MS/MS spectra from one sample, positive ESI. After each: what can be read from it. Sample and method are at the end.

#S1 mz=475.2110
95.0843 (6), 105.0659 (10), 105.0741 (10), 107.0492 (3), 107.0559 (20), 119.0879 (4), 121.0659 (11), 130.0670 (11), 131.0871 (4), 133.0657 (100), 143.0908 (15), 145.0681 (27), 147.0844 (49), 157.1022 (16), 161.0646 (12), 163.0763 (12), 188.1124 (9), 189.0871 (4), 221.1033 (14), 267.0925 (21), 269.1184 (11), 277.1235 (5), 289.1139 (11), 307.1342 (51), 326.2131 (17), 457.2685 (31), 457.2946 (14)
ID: Composition C29H31O6+; not identified further. This ion alone may not settle the call. Retention time: 376 s.

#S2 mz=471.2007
151.0366 (5), 159.1128 (4), 163.0401 (15, C9H7O3+), 165.0552 (5, C9H9O3+), 175.1468 (5, C13H19+), 177.0896 (15, C11H13O2+), 187.1435 (4), 189.0891 (5, C12H13O2+), 189.1621 (5, C14H21+), 191.0332 (3), 191.1034 (5), 201.0862 (3), 201.1627 (13, C15H21+), 205.1512 (5), 217.0820 (5), 219.1007 (100, C13H15O3+), 233.1161 (4, C14H17O3+), 247.0992 (3), 369.1366 (6, C21H21O6+), 385.1281 (3), 395.1278 (7), 397.1308 (45, C22H21O7+ (loss of C4H10O)), 407.3282 (9), 411.1826 (4, C24H27O6+ (loss of C2H4O2)), 453.1853 (46, C26H29O7+ (loss of H2O)), 453.3367 (6), 471.1953 (20, C26H31O8+ (precursor))
ID: Likely formula C26H30O8 ([M+H]+, ion C26H31O8+). Class: Isoflavonoids. Retention time: 379 s.

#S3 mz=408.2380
80.0508 (4), 91.0600 (8), 105.0746 (8), 107.0489 (54, C7H7O+), 133.0649 (67, C9H9O+), 147.0800 (10, C10H11O+), 165.0909 (3), 181.0855 (100, C10H13O3+), 223.1284 (4)
ID: Best ion formula, uncertain: C22H34NO6+. Retention time: 375 s.

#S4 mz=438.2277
77.0394 (6, C6H5+), 91.0542 (31, C7H7+), 105.0732 (33), 107.0509 (30), 121.0714 (11), 123.1151 (8, C9H15+), 133.0637 (100, C9H9O+), 145.0622 (9), 163.0739 (67, C10H11O2+), 181.0856 (14, C10H13O3+), 332.2128 (13)
ID: Best ion formula, uncertain: C26H32NO5+. Retention time: 380 s.

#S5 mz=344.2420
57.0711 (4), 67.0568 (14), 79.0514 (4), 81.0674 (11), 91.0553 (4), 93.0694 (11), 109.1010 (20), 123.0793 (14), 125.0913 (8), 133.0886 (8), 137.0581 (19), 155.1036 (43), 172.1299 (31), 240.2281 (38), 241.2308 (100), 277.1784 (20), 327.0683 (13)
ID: Best ion formula, uncertain: C18H34NO5+. This scan alone may not settle the call. Some main peaks are unassigned, so the spectrum may be mixed. Retention time: 376 s.

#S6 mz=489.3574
86.0998 (16), 107.0859 (20, C8H11+), 133.1000 (41, C10H13+), 135.1162 (16, C10H15+), 147.1183 (52, C11H15+), 177.1636 (16, C13H21+), 185.1352 (21), 187.1481 (83, C14H19+), 189.1644 (40, C14H21+), 199.1113 (22, C14H15O+), 201.1648 (100, C15H21+), 205.1584 (84, C14H21O+), 207.1791 (17), 213.1611 (23), 219.1044 (17), 263.1840 (19, C13H27O5+), 353.2870 (29, C25H37O+), 398.1259 (31), 404.2565 (16), 407.3389 (47), 425.3430 (61, C29H45O2+ (loss of CH2O2 + H2O)), 434.2393 (16), 435.3488 (33, C27H47O4+ (loss of C3H2O)), 448.2831 (50), 453.3278 (17), 453.3360 (33, C30H45O3+ (loss of 2 H2O)), 471.3436 (60, C30H47O4+ (loss of H2O)), 489.3583 (39, C30H49O5+ (precursor))
ID: [M+H]+ of C30H48O5; probably euscaphic acid, CC1CCC2(C(=O)O)CCC3(C)C(=CCC4C5(C)CC(O)C(O)C(C)(C)C5CCC43C)C2C1(C)O or a near isomer. Class: Prenol lipids. Retention time: 379 s.
Ranked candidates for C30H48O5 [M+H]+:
- 0.44 euscaphic acid, CC1CCC2(C(=O)O)CCC3(C)C(=CCC4C5(C)CC(O)C(O)C(C)(C)C5CCC43C)C2C1(C)O
- 0.10 arjunic acid, CC1(C)CCC2(C(=O)O)CCC3(C)C(=CCC4C5(C)CC(O)C(O)C(C)(C)C5CCC43C)C2C1O
- 0.04 CC1CCC2(C(=O)O)CCC3(C)C(=CCC4C5(C)C(O)C(O)C(O)C(C)(C)C5CCC43C)C2C1C
- 0.04 CC1C(O)CC2(C(=O)O)CCC3(C)C(=CCC4C5(C)CC(O)C(O)C(C)(C)C5CCC43C)C2C1C
- 0.04 uncaric acid, CC1CCC2(C(=O)O)CCC3(C)C(=CCC4C5(C)CCC(O)C(C)(C)C5C(O)CC43C)C2C1(C)O
- 0.34 none of these

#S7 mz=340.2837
45.0379 (4), 46.0687 (4), 67.0556 (7, C5H7+), 69.0705 (10, C5H9+), 79.0557 (4, C6H7+), 81.0378 (6), 81.0714 (10, C6H9+), 85.1051 (9), 89.0581 (4), 91.0551 (8, C7H7+), 93.0727 (12), 95.0492 (9, C6H7O+), 95.0861 (12, C7H11+), 105.0753 (7), 107.0828 (8), 109.1002 (10, C8H13+), 113.0965 (7, C7H13O+), 119.0862 (8, C9H11+), 121.1024 (5, C9H13+), 149.1305 (4), 151.1129 (10, C10H15O+), 165.1295 (11), 175.1483 (8, C13H19+), 295.2034 (7), 304.2562 (6), 305.2463 (100, C20H33O2+ (loss of H2O + NH3)), 322.2693 (14), 323.2558 (54, C20H35O3+ (loss of NH3))
ID: Likely formula C20H34O3 ([M+NH4]+, ion C20H38NO3+). Retention time: 378 s.
Ranked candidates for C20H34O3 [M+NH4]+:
- 0.05 CCCCCCc1ccc(CCCCCCCCCC(=O)O)o1 (in silico)
- 0.03 9-(5-hexyl-3-methylfuran-2-yl)nonanoic acid, CCCCCCc1cc(C)c(CCCCCCCCC(=O)O)o1
- 0.03 9-(5-heptylfuran-2-yl)nonanoic acid, CCCCCCCc1ccc(CCCCCCCCC(=O)O)o1
- 0.89 none of these

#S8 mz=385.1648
93.0354 (4), 107.0497 (14, C7H7O+), 133.0943 (4), 135.0428 (5, C8H7O2+), 137.0598 (100, C8H9O2+), 149.0587 (4, C9H9O2+), 153.0544 (6, C8H9O3+), 165.0543 (6, C9H9O3+), 177.0541 (27, C10H9O3+), 193.0511 (22, C10H9O4+), 205.0458 (5), 233.1205 (5), 261.1119 (7, C15H17O4+), 295.2061 (3), 317.1070 (7), 329.1052 (19), 367.1513 (6, C22H23O5+ (loss of H2O)), 385.1649 (54, C22H25O6+ (precursor))
ID: [M+H]+ of C22H24O6; a weak lead is COc1ccc(C2COc3cc(OC)c(CC=C(C)C)c(O)c3C2=O)c(O)c1 or something close to it. Class: Isoflavonoids. Retention time: 376 s.

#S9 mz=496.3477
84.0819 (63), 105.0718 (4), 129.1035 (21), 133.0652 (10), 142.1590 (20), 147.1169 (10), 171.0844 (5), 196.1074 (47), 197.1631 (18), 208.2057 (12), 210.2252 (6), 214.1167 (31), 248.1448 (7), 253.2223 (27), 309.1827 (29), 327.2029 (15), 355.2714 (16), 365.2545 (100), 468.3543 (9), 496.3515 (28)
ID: Small ions: 147.1169 C11H15+, 142.1590 C9H20N+, 129.1035 C6H13N2O+, 84.0819 C5H10N+. Often a marker: 84.0819 (lysine or pipecolate immonium); isomers are possible. No formula scored well. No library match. Retention time: 380 s.

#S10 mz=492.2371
91.0552 (8, C7H7+), 105.0707 (30, C8H9+), 107.0500 (23, C7H7O+), 115.0533 (5, C9H7+), 121.0658 (11, C8H9O+), 131.0850 (6, C10H11+), 133.0650 (46, C9H9O+), 145.0650 (18, C10H9O+), 147.0805 (9, C10H11O+), 159.0811 (10, C11H11O+), 163.0759 (42, C10H11O2+), 171.0848 (8), 177.0894 (6, C11H13O2+), 189.0910 (12, C12H13O2+), 201.0909 (4, C13H13O2+), 207.0999 (7, C12H15O3+), 219.0930 (4), 249.0938 (4), 265.1188 (4), 269.1202 (4), 277.1274 (7), 307.1328 (6, C20H19O3+), 321.1461 (4, C21H21O3+), 325.1440 (10, C20H21O4+), 339.1573 (4, C21H23O4+), 457.2040 (6, C29H29O5+ (loss of H2O + NH3)), 490.7113 (4), 492.2362 (100, C29H34NO6+ (precursor))
ID: Likely formula C29H30O6 ([M+NH4]+, ion C29H34NO6+). Retention time: 376 s.
Ranked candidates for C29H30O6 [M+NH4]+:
- 0.09 c1ccc(OCC2CO2)c(Cc2cccc(Cc3ccccc3OCC3CO3)c2OCC2CO2)c1
- 0.06 CC(c1ccc(OCC2CO2)cc1)(c1ccc(OCC2CO2)cc1)c1ccc(OCC2CO2)cc1
- 0.04 c1cc(OCC2CO2)ccc1Cc1ccc(Cc2ccc(OCC3CO3)cc2)c(OCC2CO2)c1
- 0.81 none of these

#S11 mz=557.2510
93.0714 (3, C7H9+), 500.2159 (12), 511.1548 (6), 557.2540 (100, C32H38NaO7+ (precursor))
ID: Best ion formula, uncertain: C32H38NaO7+. This ion alone may not settle the call. Retention time: 382 s.

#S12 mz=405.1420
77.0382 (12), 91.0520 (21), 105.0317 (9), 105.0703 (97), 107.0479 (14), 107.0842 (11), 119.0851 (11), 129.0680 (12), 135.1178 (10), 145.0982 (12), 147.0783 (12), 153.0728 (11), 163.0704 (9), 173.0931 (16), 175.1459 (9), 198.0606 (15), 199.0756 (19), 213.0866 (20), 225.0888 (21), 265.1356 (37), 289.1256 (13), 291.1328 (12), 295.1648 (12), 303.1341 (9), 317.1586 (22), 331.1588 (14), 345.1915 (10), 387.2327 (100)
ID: Small ions: 135.1178 C10H15+, 105.0703 C8H9+. No formula scored well. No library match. Retention time: 381 s.

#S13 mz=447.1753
93.0706 (6, C7H9+), 95.0865 (3, C7H11+), 107.0844 (6), 123.1144 (13), 131.0800 (7), 152.0887 (7), 215.1455 (13), 447.1768 (100, C25H28NaO6+ (precursor))
ID: Best ion formula, uncertain: C25H28NaO6+. This ion alone may not settle the call. Retention time: 380 s.

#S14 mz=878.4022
69.0352 (8), 155.0706 (30, C8H11O3+), 173.0780 (1), 241.1077 (17, C12H17O5+), 259.1192 (5, C12H19O6+), 323.1276 (1), 327.1432 (15, C16H23O7+), 327.1639 (2, C13H27O9+), 345.1460 (2, C23H21O3+), 345.1693 (3, C20H25O5+), 413.1583 (2, C23H25O7+), 413.1736 (3, C27H25O4+), 413.1999 (1), 431.2005 (10, C31H27O2+), 499.2054 (2, C20H35O14+), 499.2273 (5), 517.2208 (4), 585.2285 (4, C20H41O19+), 585.2640 (2, C21H45O18+), 671.3162 (1, C29H51O17+), 860.3229 (3), 861.3772 (3, C40H61O20+ (loss of NH3)), 878.3977 (100, C40H64NO20+ (precursor))
ID: Likely formula C40H60O20 ([M+NH4]+, ion C40H64NO20+). Retention time: 377 s.
Ranked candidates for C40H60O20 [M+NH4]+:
- 0.19 CC1CC(=O)OC(C)CC(=O)OC(C)CC(=O)OC(C)CC(=O)OC(C)CC(=O)OC(C)CC(=O)OC(C)CC(=O)OC(C)CC(=O)OC(C)CC(=O)OC(C)CC(=O)O1 (in silico)
- 0.81 none of these

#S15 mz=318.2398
65.0385 (3, C5H5+), 80.0472 (2), 81.0677 (2), 84.9604 (2), 91.0540 (70, C7H7+), 318.2388 (100, C18H33NNaO2+ (precursor))
ID: Best ion formula, uncertain: C18H33NNaO2+. This ion alone may not settle the call. Retention time: 380 s.

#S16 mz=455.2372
105.0713 (3), 121.0629 (5, C6H10NaO+), 133.0644 (11, C9H9O+), 137.0582 (6), 147.0430 (5), 149.0574 (5, C7H10NaO2+), 151.0385 (22, C8H7O3+), 151.0738 (19), 163.0396 (11, C9H7O3+), 163.0753 (6, C10H11O2+), 165.0557 (8, C9H9O3+), 175.0391 (27, C10H7O3+), 177.0546 (24, C10H9O3+), 203.0331 (10), 205.0864 (23, C12H13O3+), 205.1220 (7, C13H17O2+), 223.0972 (49, C12H15O4+), 235.0923 (4), 297.0776 (9), 313.1085 (4), 341.1017 (100, C17H18NaO6+), 369.1343 (12), 381.1233 (6), 381.1367 (8), 387.1403 (9), 399.1411 (52), 437.1986 (9), 455.2421 (24, C25H36NaO6+ (precursor))
ID: Likely formula C25H36O6 ([M+Na]+, ion C25H36NaO6+). This ion alone may not settle the call. Retention time: 378 s.

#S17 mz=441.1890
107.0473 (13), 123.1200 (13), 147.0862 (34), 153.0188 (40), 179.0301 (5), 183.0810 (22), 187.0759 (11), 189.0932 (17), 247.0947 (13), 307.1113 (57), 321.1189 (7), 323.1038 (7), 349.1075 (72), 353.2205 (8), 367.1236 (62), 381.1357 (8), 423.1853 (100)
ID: Composition C25H29O7+; not identified further. This scan alone may not settle the call. Retention time: 382 s.

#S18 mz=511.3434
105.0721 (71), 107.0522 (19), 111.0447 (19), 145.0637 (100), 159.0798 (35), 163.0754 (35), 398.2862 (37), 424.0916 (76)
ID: Best ion formula, uncertain: C30H48NaO5+. This scan alone may not settle the call. Retention time: 376 s.

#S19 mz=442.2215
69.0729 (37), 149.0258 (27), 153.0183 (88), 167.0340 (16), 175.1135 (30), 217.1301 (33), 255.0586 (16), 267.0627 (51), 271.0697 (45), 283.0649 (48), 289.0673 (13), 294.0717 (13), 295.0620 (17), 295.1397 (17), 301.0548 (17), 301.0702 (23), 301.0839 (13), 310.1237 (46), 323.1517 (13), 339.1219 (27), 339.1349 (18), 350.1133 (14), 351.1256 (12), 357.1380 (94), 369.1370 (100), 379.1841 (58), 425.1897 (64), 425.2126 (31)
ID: Best ion formula, uncertain: C25H32NO6+. Retention time: 380 s.

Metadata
Source given for the study: unidentified soil organisms
MS platform: TripleTOF 5600
Study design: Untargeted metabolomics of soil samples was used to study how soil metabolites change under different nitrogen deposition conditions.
Sample: material: soil; method: positive mode, TripleTOF 5600
Data set: Nitrogen deposition soil samples
